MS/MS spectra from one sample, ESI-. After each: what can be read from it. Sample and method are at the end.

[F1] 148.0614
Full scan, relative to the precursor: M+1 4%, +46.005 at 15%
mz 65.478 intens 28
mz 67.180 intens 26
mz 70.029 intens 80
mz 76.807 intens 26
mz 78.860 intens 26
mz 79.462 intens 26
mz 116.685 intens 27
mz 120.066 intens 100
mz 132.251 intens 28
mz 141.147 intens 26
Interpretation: Ion formula probably C5H10NO4-. A better scan would help confirm this. Much of the strong signal is not assigned to this ion. Observed at 799 s. Collision energy 35.

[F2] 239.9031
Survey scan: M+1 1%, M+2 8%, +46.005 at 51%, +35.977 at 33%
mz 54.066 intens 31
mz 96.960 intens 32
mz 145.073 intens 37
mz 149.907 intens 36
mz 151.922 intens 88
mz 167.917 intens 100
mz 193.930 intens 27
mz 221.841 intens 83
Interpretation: Reads as inorganic or metal-containing ion. Confidence 0.80. Observed at 803 s. Collision energy 35.

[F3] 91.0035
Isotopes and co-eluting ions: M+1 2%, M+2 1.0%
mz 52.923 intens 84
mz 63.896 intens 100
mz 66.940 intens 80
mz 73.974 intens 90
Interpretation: Reads as inorganic or metal-containing ion. Confidence 0.65. Observed at 807 s. Collision energy 35.

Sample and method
Species: Homo sapiens
Instrument: Thermo Fusion Tribrid Orbitrap
Study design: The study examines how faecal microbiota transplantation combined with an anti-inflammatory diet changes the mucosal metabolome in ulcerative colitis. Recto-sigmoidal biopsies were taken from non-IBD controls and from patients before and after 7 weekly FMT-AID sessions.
Clinical group: ulcerative colitis
Material: colon biopsy
Treatment: before FMT-AID
Sample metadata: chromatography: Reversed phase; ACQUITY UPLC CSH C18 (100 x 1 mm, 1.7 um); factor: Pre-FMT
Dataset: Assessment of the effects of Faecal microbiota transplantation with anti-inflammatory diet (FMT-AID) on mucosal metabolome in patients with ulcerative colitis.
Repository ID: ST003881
